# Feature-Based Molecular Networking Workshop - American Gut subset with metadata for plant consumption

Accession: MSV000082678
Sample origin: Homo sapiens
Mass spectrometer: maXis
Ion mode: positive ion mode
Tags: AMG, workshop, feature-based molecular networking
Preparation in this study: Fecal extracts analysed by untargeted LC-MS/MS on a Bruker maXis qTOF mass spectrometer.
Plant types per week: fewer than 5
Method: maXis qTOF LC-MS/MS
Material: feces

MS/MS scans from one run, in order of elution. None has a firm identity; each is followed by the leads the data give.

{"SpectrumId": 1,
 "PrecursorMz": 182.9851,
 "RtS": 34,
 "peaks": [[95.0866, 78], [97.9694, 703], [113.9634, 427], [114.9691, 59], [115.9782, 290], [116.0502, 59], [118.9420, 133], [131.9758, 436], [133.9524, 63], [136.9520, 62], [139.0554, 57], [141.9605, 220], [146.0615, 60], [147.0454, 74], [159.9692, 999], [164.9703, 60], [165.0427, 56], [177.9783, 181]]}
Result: Reads as inorganic or metal-containing ion. Confidence 0.80.

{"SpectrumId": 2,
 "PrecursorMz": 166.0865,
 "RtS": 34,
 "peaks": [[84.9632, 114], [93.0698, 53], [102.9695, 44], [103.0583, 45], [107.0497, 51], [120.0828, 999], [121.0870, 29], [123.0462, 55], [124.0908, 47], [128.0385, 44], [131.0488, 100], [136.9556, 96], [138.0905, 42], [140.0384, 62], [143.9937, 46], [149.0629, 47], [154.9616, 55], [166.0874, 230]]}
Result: Ion formula C9H12NO2+; adduct and structure open.

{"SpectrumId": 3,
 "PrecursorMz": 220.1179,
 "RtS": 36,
 "peaks": [[74.9530, 54], [86.0976, 49, "C5H12N+"], [90.0557, 625, "C3H8NO2+"], [95.0501, 64, "C6H7O+"], [116.0384, 110], [124.0772, 94, "C7H10NO+"], [136.9535, 71], [146.9947, 81], [172.9768, 74], [173.1264, 54], [184.1002, 212], [197.0069, 49], [202.1075, 515, "C9H16NO4+"], [204.9861, 49], [209.0093, 49], [209.0307, 59], [211.0551, 59], [220.1179, 999, "C9H18NO5+ (precursor)"]]}
Result: [M+H]+ of C9H17NO5; best candidate, uncertain: pantothenic acid, CC(C)(CO)C(O)C(=O)NCCC(=O)O. A better scan would help confirm this. Confidence 0.54.
Candidates for C9H17NO5 [M+H]+, with the chance of each: pantothenic acid, CC(C)(CO)C(O)C(=O)NCCC(=O)O: 0.54; 2-[(2,4-dihydroxy-3,3-dimethylbutanoyl)amino]propanoic acid, CC(NC(=O)C(O)C(C)(C)CO)C(=O)O: 0.03; not listed: 0.43

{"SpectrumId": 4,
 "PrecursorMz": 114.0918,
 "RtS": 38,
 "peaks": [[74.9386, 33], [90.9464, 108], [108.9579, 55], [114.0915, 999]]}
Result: Best ion formula, uncertain: C6H12NO+.

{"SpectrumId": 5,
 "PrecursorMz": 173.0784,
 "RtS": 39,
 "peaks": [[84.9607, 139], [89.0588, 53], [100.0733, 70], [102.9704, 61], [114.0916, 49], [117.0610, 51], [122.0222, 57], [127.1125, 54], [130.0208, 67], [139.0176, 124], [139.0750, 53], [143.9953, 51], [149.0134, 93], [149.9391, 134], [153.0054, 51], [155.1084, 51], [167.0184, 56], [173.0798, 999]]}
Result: Best ion formula, uncertain: C6H14NaO4+. This spectrum alone may not be enough to confirm it.

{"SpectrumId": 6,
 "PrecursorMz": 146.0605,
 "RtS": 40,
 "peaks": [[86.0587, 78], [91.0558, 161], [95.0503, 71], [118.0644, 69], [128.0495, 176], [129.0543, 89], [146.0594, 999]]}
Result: Best ion formula, uncertain: C9H8NO+. Possibly formed in the source.

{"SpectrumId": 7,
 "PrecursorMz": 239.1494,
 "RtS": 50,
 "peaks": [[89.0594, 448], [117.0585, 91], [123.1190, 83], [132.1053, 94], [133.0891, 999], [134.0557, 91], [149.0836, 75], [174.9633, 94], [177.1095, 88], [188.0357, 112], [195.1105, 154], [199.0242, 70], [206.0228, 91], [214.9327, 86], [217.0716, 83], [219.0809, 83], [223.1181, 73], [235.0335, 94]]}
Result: Best ion formula, uncertain: C10H23O6+. Some main peaks are unassigned, so the spectrum may be mixed.

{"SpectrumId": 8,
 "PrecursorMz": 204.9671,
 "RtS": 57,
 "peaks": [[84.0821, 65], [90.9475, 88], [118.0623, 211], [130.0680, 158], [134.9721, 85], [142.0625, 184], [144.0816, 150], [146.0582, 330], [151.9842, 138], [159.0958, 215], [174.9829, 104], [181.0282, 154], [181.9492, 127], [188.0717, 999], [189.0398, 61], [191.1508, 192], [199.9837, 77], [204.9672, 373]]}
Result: Formula: undetermined. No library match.

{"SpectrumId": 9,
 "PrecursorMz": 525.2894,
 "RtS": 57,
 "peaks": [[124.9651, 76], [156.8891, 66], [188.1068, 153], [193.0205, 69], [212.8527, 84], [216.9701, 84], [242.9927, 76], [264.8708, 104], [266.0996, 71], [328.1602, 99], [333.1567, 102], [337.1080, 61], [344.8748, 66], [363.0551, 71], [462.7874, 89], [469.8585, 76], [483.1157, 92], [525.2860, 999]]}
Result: Best ion formula, uncertain: C22H46NaO12+. This ion alone may not settle the call.

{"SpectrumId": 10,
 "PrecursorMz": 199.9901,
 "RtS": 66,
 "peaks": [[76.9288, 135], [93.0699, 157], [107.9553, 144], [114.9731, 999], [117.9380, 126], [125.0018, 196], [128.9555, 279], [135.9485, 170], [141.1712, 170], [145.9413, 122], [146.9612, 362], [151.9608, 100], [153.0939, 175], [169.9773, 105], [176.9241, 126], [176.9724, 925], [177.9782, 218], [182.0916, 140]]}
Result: Reads as inorganic or metal-containing ion. A better scan would help confirm this. Confidence 0.65.

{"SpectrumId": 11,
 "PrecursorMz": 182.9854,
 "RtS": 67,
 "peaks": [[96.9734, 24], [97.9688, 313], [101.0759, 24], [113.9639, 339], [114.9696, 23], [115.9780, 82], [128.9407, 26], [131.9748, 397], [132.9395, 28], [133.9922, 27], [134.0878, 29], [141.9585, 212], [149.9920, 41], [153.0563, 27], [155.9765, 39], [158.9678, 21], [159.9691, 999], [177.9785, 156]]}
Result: Reads as inorganic or metal-containing ion. Confidence 0.80.

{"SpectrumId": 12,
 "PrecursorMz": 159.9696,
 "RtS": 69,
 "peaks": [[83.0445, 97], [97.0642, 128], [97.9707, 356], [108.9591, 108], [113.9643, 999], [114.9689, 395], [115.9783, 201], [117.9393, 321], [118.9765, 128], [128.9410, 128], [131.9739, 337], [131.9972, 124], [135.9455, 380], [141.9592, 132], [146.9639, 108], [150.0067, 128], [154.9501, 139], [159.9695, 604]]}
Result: Reads as inorganic or metal-containing ion. A better scan would help confirm this. Confidence 0.78.

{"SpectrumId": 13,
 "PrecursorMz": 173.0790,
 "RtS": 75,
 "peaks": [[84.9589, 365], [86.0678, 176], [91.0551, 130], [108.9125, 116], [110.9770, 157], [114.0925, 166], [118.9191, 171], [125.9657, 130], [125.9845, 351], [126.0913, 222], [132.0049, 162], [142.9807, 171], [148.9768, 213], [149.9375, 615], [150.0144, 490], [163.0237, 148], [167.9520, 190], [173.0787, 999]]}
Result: Best ion formula, uncertain: C6H14NaO4+. This spectrum alone may not be enough to confirm it. Some main peaks are unassigned, so the spectrum may be mixed.

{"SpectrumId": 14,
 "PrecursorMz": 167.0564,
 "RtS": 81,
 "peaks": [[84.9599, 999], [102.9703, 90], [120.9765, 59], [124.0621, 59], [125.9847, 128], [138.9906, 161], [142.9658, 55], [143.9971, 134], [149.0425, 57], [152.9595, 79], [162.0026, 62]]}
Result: Best ion formula, uncertain: C6H7N4O2+. This spectrum alone may not be enough to confirm it. Some main peaks are unassigned, so the spectrum may be mixed.

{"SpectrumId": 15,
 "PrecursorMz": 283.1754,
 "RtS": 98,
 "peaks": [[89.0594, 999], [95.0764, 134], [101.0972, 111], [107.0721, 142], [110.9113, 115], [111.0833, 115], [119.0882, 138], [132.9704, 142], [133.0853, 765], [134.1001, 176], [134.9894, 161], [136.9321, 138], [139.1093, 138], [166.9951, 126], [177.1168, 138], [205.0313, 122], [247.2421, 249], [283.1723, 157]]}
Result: [M+H]+ of C12H26O7; best candidate, uncertain: Hexaethylene glycol, OCCOCCOCCOCCOCCOCCO. Some main peaks are unassigned, so the spectrum may be mixed.
